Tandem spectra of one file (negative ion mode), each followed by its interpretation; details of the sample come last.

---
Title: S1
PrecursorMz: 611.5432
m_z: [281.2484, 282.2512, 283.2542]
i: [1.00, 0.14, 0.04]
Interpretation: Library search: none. Tentative formulas, best first: C41H71O3- (score 0.13, explains 56%). It comes off at 549 s.

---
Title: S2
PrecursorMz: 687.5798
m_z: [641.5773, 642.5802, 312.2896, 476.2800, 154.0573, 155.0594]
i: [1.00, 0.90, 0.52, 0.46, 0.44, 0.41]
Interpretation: Ion formula probably C40H79O8-. A better scan would help confirm this. It comes off at 562 s.

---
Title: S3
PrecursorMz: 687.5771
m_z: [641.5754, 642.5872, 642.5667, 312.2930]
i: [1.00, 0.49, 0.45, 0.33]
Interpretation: Ion formula probably C40H79O8-. A better scan would help confirm this. Much of the strong signal is not assigned to this ion. It comes off at 577 s.

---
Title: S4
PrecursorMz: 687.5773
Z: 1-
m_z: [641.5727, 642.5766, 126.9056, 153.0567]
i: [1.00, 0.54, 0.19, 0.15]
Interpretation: Ion formula probably C40H79O8-. A better scan would help confirm this. Confidence 0.84. It comes off at 580 s.
Peak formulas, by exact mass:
- 153.0567 C8H9O3-
- 641.5727 C39H77O6- (loss of CH2O2)

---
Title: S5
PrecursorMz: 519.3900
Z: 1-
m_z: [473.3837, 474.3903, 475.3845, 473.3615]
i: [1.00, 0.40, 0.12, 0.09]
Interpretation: The ion is C28H55O8-. A better scan would help confirm this. Confidence 0.92. It comes off at 564 s.
Peak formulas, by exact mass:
- 473.3837 C27H53O6- (loss of CH2O2)

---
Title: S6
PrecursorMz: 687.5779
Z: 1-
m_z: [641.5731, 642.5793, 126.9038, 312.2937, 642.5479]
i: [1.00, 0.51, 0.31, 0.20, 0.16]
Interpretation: Ion formula probably C40H79O8-. A better scan would help confirm this. Confidence 0.85. It comes off at 566 s.
Peak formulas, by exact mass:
- 641.5731 C39H77O6- (loss of CH2O2)

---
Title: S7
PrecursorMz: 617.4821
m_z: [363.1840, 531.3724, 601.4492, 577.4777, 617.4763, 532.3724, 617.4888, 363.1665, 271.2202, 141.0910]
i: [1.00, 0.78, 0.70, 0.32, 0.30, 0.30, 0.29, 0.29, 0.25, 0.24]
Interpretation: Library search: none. Tentative formulas, best first: C37H66N2O3P- (score 0.16, explains 71%). It comes off at 566 s.

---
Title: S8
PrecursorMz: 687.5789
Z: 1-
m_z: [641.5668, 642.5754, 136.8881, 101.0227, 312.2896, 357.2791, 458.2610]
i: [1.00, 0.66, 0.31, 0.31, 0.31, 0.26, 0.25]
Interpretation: Ion formula probably C40H79O8-. A better scan would help confirm this. It comes off at 568 s.

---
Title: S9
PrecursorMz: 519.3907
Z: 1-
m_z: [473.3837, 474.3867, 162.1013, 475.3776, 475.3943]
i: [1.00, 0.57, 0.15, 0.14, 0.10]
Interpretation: The ion is C28H55O8-. A better scan would help confirm this. Confidence 0.92. It comes off at 570 s.
Peak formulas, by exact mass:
- 473.3837 C27H53O6- (loss of CH2O2)

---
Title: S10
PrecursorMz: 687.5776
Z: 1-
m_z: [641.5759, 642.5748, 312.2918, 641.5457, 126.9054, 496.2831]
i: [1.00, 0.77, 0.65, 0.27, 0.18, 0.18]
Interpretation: Ion formula probably C40H79O8-. A better scan would help confirm this. It comes off at 564 s.

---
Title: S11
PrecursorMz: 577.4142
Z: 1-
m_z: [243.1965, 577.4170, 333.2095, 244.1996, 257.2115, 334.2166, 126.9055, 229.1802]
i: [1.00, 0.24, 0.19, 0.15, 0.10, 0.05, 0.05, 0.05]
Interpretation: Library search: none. Tentative formulas, best first: C33H58N2O4P- (score 0.15, explains 78%). It comes off at 558 s.

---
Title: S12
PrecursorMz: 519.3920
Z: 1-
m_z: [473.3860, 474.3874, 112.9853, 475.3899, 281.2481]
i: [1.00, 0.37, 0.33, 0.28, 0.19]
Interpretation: The ion is C28H55O8-. A better scan would help confirm this. Confidence 0.91. It comes off at 550 s.
Peak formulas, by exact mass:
- 281.2481 C18H33O2-
- 473.3860 C27H53O6- (loss of CH2O2)

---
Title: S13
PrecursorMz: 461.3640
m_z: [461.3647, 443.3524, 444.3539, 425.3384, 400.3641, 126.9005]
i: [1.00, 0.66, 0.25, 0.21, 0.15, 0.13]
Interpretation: C29H49O4-; most likely C29H50O4 as [M-H]-. No structure assigned. It comes off at 553 s.

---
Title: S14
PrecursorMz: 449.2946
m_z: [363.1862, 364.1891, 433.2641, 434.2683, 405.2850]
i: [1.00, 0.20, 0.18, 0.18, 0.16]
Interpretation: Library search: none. Tentative formulas, best first: C26H42ClN2O2- (score 0.29, explains 53%). It comes off at 566 s.

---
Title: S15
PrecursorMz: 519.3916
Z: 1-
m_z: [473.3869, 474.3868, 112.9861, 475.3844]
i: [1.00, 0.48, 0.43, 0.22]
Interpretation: The ion is C28H55O8-. A better scan would help confirm this. Much of the strong signal is not assigned to this ion. It comes off at 548 s.

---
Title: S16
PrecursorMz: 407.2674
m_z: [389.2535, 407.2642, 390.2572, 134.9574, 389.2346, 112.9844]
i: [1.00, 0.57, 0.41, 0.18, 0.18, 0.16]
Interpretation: The ion is C20H39O8-. A better scan would help confirm this. Confidence 0.91. It comes off at 545 s.
Peak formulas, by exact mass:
- 389.2535 C20H37O7- (loss of H2O)
- 407.2642 C20H39O8- precursor

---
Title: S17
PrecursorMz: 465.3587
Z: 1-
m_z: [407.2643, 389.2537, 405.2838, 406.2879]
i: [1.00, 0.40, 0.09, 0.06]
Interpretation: Ion formula probably C28H49O5-. This ion alone may not settle the call. Much of the strong signal is not assigned to this ion. It comes off at 569 s.

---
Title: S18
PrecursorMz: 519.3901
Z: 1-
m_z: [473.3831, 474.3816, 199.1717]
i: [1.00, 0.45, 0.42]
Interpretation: The ion is C28H55O8-. A better scan would help confirm this. Confidence 0.91. It comes off at 553 s.
Peak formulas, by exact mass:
- 473.3831 C27H53O6- (loss of CH2O2)

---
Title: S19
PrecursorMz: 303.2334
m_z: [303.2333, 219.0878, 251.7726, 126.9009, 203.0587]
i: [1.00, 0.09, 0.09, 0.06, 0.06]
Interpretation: Ion formula probably C20H31O2-. It comes off at 550 s.

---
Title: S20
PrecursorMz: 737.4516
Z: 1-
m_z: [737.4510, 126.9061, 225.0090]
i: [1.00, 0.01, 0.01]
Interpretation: The ion is C37H69O12S-. A better scan would help confirm this. It comes off at 555 s.

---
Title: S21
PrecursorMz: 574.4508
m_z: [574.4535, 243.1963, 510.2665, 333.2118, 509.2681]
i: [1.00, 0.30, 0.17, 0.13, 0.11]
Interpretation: Ion formula probably C32H64NO5S-. Likely class: Fatty Acyls. Confidence 0.63. It comes off at 562 s.
Peak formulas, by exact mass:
- 243.1963 C14H27O3-
- 333.2118 C17H33O4S-
- 574.4535 C32H64NO5S- precursor
Candidates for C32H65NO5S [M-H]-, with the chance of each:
- Sulfobacin B, CC(C)CCCCCCCCCCCC(=O)NC(CS(=O)(=O)O)C(O)CCCCCCCCCCCC(C)C, p=0.40
- not listed, p=0.60

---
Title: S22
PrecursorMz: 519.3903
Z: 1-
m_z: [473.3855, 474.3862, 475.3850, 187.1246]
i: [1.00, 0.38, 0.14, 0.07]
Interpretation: The ion is C28H55O8-. A better scan would help confirm this. Confidence 0.95. It comes off at 579 s.
Peak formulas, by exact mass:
- 473.3855 C27H53O6- (loss of CH2O2)

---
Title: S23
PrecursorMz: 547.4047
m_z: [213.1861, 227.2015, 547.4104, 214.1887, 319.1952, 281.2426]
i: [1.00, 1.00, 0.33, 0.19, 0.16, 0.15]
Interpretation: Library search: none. Tentative formulas, best first: C30H59O6S- (score 0.45, explains 75%). It comes off at 573 s.

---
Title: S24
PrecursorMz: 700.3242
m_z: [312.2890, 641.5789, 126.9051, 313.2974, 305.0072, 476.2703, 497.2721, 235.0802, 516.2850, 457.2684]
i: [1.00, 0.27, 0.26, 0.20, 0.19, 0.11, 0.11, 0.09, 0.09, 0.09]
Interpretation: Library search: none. No formula scored well. It comes off at 546 s.

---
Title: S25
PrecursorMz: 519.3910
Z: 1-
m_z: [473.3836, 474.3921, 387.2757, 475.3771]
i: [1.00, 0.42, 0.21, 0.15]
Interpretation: Ion formula probably C28H55O8-. Confidence 0.72. It comes off at 559 s.
Peak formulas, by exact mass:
- 387.2757 C21H39O6-
- 473.3836 C27H53O6- (loss of CH2O2)

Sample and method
Species: Asparagopsis taxiformis
MS platform: Bruker timsTOF
Study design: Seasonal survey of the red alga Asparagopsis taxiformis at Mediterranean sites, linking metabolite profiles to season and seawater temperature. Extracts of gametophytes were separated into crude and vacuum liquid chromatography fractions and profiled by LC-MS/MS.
Time: Fall
Material: gametophyte thalli
Sampling year: 2021
Sample: site: Bat galim; fractiontype: H'
Data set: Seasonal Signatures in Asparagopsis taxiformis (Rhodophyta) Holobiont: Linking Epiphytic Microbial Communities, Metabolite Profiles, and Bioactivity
